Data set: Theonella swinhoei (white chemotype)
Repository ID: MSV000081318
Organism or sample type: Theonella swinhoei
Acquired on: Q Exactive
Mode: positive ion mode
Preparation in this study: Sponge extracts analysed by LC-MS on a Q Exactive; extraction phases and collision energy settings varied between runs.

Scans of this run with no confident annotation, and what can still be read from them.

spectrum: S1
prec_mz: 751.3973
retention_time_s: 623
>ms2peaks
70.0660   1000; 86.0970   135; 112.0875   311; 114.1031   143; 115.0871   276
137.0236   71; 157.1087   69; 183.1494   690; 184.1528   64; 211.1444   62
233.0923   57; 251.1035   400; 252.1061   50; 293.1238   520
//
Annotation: Best ion formula, uncertain: C34H55N8O11+. This ion alone may not settle the call.
Assigned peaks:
- 293.1238: C12H21O8+
- 251.1035: C12H15N2O4+
- 233.0923: C12H13N2O3+
- 211.1444: C11H19N2O2+
- 183.1494: C10H19N2O+
- 157.1087: C6H13N4O+
- 137.0236: C7H5O3+
- 115.0871: C5H11N2O+
- 114.1031: C5H12N3+
- 112.0875: C5H10N3+
- 86.0970: C5H12N+
- 70.0660: C4H8N+

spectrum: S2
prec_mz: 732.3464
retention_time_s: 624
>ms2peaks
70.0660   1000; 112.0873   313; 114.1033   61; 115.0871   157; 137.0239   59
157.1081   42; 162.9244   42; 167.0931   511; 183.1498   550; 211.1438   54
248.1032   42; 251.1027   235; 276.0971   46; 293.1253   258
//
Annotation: Ion C36H46N9O8+, likely [M+H]+ of C36H45N9O8; structure open. Class: Carboxylic acids and derivatives. This scan alone may not settle the call.
Assigned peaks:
- 276.0971: C9H10N9O2+
- 251.1027: C12H15N2O4+
- 248.1032: C12H14N3O3+
- 183.1498: C10H19N2O+
- 167.0931: C7H11N4O+
- 137.0239: C7H5O3+
- 115.0871: C5H11N2O+
- 114.1033: C5H12N3+
- 112.0873: C5H10N3+
- 70.0660: C4H8N+
Possible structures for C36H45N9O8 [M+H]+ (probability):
- 0.34 cyclotheonamide A, N=C(N)NCCCC1NC(=O)C2CCCN2C(=O)C(NC=O)CNC(=O)C=CC(Cc2ccc(O)cc2)NC(=O)C(Cc2ccccc2)NC(=O)C1=O
- 0.04 N=C(N)N1CCCC2NC(=O)C3CCCN3C(=O)C(NC=O)CNC(=O)C=CC(Cc3ccc(O)cc3)NC(=O)C(Cc3ccccc3)NC(=O)C21O
- 0.03 NC1=NC(=O)C2(O)C(NC(=O)C3CCCN3C(=O)C(CNC(=O)CC3NC(Cc4ccccc4)C(=O)NC3Cc3ccc(O)cc3)NC=O)CCCN12
- 0.03 NC1=NC(=O)C2(O)C(NC(=O)C3CCCN3C(=O)C(CNC(=O)C=CC(Cc3ccc(O)cc3)NC(=O)C(N)Cc3ccccc3)NC=O)CCCN12
- 0.56 something else

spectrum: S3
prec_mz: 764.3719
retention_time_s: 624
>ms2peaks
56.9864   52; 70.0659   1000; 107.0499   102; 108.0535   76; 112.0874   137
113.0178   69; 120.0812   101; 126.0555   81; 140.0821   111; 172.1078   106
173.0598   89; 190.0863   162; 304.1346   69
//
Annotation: Best ion formula, uncertain: C37H50N9O9+.
Assigned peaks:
- 190.0863: C11H12NO2+
- 173.0598: C11H9O2+
- 140.0821: C6H10N3O+
- 126.0555: C6H8NO2+
- 120.0812: C8H10N+
- 112.0874: C5H10N3+
- 107.0499: C7H7O+
- 70.0659: C4H8N+

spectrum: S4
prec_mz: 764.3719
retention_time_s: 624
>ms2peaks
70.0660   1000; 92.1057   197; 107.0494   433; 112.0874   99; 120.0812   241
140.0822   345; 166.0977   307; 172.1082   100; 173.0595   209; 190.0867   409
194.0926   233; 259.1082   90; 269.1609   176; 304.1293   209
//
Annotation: Ion C37H50N9O9+, likely [M+H]+ of C37H49N9O9; structure open.
Assigned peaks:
- 259.1082: C14H15N2O3+
- 194.0926: C9H12N3O2+
- 190.0867: C11H12NO2+
- 173.0595: C11H9O2+
- 172.1082: C7H14N3O2+
- 166.0977: C8H12N3O+
- 140.0822: C6H10N3O+
- 120.0812: C8H10N+
- 112.0874: C5H10N3+
- 107.0494: C7H7O+
- 70.0660: C4H8N+

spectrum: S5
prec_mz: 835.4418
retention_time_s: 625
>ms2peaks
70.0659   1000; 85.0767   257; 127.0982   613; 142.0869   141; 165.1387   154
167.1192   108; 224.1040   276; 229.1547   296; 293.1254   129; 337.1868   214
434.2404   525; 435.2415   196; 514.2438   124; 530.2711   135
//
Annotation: Low-mass fragments fit 167.1192 C9H15N2O+, 165.1387 C10H17N2+, 142.0869 C7H12NO2+, 127.0982 C5H11N4+, 85.0767 C4H9N2+, 70.0659 C4H8N+. Commonly read as 70.0659 (proline immonium), though other structures fit.

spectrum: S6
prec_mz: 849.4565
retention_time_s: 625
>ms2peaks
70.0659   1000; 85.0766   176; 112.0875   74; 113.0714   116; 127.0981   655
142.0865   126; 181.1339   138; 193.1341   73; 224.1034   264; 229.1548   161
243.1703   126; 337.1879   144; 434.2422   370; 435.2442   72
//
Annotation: Low-mass fragments fit 127.0981 C5H11N4+, 113.0714 C5H9N2O+, 112.0875 C5H10N3+, 85.0766 C4H9N2+, 70.0659 C4H8N+. Commonly read as 70.0659 (proline immonium), though other structures fit.

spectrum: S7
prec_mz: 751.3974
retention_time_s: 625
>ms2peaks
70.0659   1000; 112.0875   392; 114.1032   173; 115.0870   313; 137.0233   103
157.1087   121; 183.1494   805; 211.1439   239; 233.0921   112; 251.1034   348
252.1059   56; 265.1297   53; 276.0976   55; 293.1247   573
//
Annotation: Best ion formula, uncertain: C34H55N8O11+. This ion alone may not settle the call.
Assigned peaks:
- 251.1034: C12H15N2O4+
- 211.1439: C9H17N5O+•
- 183.1494: C10H19N2O+
- 157.1087: C6H13N4O+
- 137.0233: C7H5O3+
- 115.0870: C5H11N2O+
- 114.1032: C5H12N3+
- 112.0875: C5H10N3+
- 70.0659: C4H8N+

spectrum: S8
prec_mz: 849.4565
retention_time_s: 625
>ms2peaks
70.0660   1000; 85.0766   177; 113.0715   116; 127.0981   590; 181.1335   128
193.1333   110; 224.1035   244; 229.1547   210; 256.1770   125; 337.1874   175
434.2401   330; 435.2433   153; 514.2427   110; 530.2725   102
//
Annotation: Low-mass fragments fit 127.0981 C5H11N4+, 113.0715 C5H9N2O+, 85.0766 C4H9N2+, 70.0660 C4H8N+. Commonly read as 70.0660 (proline immonium), though other structures fit.

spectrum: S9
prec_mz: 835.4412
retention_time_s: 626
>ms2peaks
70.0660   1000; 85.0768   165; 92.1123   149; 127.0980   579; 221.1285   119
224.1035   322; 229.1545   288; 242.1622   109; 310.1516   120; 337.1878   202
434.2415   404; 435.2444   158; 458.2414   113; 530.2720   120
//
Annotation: Low-mass fragments fit 127.0980 C5H11N4+, 85.0768 C4H9N2+, 70.0660 C4H8N+. Commonly read as 70.0660 (proline immonium), though other structures fit.

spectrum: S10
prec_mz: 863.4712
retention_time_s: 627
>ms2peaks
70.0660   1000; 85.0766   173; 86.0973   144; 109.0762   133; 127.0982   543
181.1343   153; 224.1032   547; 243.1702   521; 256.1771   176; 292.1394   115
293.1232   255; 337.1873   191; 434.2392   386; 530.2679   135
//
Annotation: Low-mass fragments fit 127.0982 C5H11N4+, 109.0762 C6H9N2+, 86.0973 C5H12N+, 85.0766 C4H9N2+, 70.0660 C4H8N+. Commonly read as 70.0660 (proline immonium), though other structures fit.

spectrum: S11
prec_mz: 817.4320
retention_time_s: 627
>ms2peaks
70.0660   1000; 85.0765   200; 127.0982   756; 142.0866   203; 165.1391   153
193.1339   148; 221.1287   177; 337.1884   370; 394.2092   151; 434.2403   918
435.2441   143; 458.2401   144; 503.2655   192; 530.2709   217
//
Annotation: Low-mass fragments fit 165.1391 C10H17N2+, 142.0866 C7H12NO2+, 127.0982 C5H11N4+, 85.0765 C4H9N2+, 70.0660 C4H8N+. Commonly read as 70.0660 (proline immonium), though other structures fit.

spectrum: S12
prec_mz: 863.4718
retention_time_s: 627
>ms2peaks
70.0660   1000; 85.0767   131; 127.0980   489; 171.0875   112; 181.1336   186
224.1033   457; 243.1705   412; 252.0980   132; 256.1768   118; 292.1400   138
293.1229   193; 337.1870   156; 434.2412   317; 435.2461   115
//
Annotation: Low-mass fragments fit 127.0980 C5H11N4+, 85.0767 C4H9N2+, 70.0660 C4H8N+. Commonly read as 70.0660 (proline immonium), though other structures fit.

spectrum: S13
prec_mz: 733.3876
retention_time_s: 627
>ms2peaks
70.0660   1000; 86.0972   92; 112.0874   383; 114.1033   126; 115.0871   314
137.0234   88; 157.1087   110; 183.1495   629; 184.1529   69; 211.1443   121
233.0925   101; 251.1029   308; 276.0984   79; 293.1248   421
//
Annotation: Best ion formula, uncertain: C34H53N8O10+.
Assigned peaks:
- 276.0984: C13H14N3O4+
- 251.1029: C12H15N2O4+
- 233.0925: C12H13N2O3+
- 211.1443: C11H19N2O2+
- 183.1495: C10H19N2O+
- 157.1087: C6H13N4O+
- 137.0234: C7H5O3+
- 115.0871: C5H11N2O+
- 114.1033: C5H12N3+
- 112.0874: C5H10N3+
- 86.0972: C5H12N+
- 70.0660: C4H8N+

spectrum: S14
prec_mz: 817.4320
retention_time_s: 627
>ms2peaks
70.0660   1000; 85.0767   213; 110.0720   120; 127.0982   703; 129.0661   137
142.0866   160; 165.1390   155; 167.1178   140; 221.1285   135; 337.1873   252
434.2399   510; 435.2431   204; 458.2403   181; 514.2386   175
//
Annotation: Low-mass fragments fit 165.1390 C10H17N2+, 142.0866 C7H12NO2+, 129.0661 C5H9N2O2+, 127.0982 C5H11N4+, 110.0720 C5H8N3+, 85.0767 C4H9N2+, 70.0660 C4H8N+. Commonly read as 70.0660 (proline immonium), though other structures fit.

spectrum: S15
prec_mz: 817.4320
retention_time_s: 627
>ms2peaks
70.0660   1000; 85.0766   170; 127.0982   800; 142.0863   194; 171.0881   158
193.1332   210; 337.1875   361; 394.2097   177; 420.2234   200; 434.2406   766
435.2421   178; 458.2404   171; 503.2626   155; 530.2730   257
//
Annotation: Low-mass fragments fit 171.0881 C6H11N4O2+, 127.0982 C5H11N4+, 85.0766 C4H9N2+, 70.0660 C4H8N+. Commonly read as 70.0660 (proline immonium), though other structures fit.

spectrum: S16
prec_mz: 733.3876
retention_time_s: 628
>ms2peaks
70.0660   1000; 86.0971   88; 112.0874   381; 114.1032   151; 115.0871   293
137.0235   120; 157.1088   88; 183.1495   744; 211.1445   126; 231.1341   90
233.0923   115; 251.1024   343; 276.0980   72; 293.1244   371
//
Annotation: Best ion formula, uncertain: C34H53N8O10+.
Assigned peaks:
- 276.0980: C13H14N3O4+
- 251.1024: C10H13N5O3+•
- 233.0923: C12H13N2O3+
- 231.1341: C10H19N2O4+
- 211.1445: C11H19N2O2+
- 183.1495: C10H19N2O+
- 157.1088: C6H13N4O+
- 137.0235: C7H5O3+
- 115.0871: C5H11N2O+
- 114.1032: C5H12N3+
- 112.0874: C5H10N3+
- 86.0971: C5H12N+
- 70.0660: C4H8N+

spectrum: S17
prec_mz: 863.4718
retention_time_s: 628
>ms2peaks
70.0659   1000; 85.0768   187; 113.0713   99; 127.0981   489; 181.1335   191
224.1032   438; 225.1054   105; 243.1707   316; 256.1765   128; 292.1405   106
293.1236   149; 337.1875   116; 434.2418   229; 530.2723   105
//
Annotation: Low-mass fragments fit 127.0981 C5H11N4+, 113.0713 C5H9N2O+, 85.0768 C4H9N2+, 70.0659 C4H8N+. Commonly read as 70.0659 (proline immonium), though other structures fit.

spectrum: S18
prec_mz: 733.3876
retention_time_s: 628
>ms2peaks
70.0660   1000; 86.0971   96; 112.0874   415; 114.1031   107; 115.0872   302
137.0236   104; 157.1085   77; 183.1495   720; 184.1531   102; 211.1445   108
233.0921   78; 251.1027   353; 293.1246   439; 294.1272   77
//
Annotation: Best ion formula, uncertain: C34H53N8O10+.
Assigned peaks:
- 233.0921: C12H13N2O3+
- 211.1445: C11H19N2O2+
- 183.1495: C10H19N2O+
- 157.1085: C6H13N4O+
- 137.0236: C7H5O3+
- 115.0872: C5H11N2O+
- 114.1031: C5H12N3+
- 112.0874: C5H10N3+
- 86.0971: C5H12N+
- 70.0660: C4H8N+

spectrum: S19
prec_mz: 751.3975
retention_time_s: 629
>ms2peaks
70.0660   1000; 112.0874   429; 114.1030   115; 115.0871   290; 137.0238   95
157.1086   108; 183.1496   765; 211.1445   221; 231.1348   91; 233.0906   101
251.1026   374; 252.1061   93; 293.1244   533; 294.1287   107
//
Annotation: Low-mass fragments fit 157.1086 C6H13N4O+, 115.0871 C5H11N2O+, 114.1030 C5H12N3+, 112.0874 C5H10N3+, 70.0660 C4H8N+. Commonly read as 70.0660 (proline immonium), though other structures fit.

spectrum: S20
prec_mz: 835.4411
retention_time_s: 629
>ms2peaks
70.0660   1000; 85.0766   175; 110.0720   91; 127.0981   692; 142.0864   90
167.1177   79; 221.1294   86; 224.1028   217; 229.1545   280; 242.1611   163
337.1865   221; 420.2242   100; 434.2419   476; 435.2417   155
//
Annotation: Low-mass fragments fit 127.0981 C5H11N4+, 85.0766 C4H9N2+, 70.0660 C4H8N+. Commonly read as 70.0660 (proline immonium), though other structures fit.

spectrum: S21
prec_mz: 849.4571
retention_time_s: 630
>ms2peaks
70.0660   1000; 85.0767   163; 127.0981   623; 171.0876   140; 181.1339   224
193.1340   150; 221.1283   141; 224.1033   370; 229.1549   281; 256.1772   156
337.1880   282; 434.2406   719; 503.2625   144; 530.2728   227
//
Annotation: Low-mass fragments fit 171.0876 C6H11N4O2+, 127.0981 C5H11N4+, 85.0767 C4H9N2+, 70.0660 C4H8N+. Commonly read as 70.0660 (proline immonium), though other structures fit.

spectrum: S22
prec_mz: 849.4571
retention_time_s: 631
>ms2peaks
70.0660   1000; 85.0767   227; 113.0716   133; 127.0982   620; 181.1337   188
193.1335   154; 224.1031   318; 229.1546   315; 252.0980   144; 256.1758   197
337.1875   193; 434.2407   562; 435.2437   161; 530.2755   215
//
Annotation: Low-mass fragments fit 127.0982 C5H11N4+, 113.0716 C5H9N2O+, 85.0767 C4H9N2+, 70.0660 C4H8N+. Commonly read as 70.0660 (proline immonium), though other structures fit.

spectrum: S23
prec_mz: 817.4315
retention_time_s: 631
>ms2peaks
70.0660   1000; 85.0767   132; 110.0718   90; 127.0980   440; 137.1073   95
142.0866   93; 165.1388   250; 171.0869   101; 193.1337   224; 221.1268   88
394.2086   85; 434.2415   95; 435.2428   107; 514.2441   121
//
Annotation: Low-mass fragments fit 165.1388 C10H17N2+, 142.0866 C7H12NO2+, 137.1073 C8H13N2+, 127.0980 C5H11N4+, 110.0718 C5H8N3+, 85.0767 C4H9N2+, 70.0660 C4H8N+. Commonly read as 70.0660 (proline immonium), though other structures fit.

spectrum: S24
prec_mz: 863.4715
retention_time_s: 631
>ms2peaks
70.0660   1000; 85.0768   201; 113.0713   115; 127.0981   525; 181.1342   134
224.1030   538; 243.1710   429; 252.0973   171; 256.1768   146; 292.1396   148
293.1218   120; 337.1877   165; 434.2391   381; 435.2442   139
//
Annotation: Low-mass fragments fit 127.0981 C5H11N4+, 113.0713 C5H9N2O+, 85.0768 C4H9N2+, 70.0660 C4H8N+. Commonly read as 70.0660 (proline immonium), though other structures fit.

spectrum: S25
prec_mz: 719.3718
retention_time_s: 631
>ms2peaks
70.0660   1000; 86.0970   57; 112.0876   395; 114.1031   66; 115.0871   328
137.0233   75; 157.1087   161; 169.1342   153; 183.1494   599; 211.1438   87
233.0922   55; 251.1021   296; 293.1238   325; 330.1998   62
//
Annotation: Low-mass fragments fit 169.1342 C9H17N2O+, 157.1087 C6H13N4O+, 115.0871 C5H11N2O+, 114.1031 C5H12N3+, 112.0876 C5H10N3+, 86.0970 C5H12N+, 70.0660 C4H8N+. Commonly read as 70.0660 (proline immonium), though other structures fit.

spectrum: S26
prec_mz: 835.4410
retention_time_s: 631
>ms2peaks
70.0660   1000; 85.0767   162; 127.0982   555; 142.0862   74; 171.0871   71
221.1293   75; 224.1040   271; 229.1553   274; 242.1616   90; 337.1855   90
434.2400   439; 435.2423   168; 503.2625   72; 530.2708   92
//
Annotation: Low-mass fragments fit 127.0982 C5H11N4+, 85.0767 C4H9N2+, 70.0660 C4H8N+. Commonly read as 70.0660 (proline immonium), though other structures fit.

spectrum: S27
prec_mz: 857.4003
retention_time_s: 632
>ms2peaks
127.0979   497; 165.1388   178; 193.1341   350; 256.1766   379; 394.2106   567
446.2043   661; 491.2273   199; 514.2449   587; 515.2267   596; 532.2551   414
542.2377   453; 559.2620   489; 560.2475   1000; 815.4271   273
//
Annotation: Low-mass fragments fit 165.1388 C10H17N2+, 127.0979 C5H11N4+.

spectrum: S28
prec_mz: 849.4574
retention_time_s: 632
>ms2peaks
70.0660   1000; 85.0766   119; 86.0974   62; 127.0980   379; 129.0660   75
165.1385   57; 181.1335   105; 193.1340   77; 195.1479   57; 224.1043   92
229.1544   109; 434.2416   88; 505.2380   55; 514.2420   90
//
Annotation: Low-mass fragments fit 129.0660 C5H9N2O2+, 127.0980 C5H11N4+, 86.0974 C5H12N+, 85.0766 C4H9N2+, 70.0660 C4H8N+. Commonly read as 70.0660 (proline immonium), though other structures fit.

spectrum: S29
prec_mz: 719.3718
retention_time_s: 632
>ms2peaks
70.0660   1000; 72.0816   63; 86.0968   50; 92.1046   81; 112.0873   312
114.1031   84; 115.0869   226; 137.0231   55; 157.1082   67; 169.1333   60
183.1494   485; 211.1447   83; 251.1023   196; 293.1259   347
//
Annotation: Low-mass fragments fit 115.0869 C5H11N2O+, 114.1031 C5H12N3+, 112.0873 C5H10N3+, 72.0816 C4H10N+, 70.0660 C4H8N+. Commonly read as 70.0660 (proline immonium), though other structures fit.
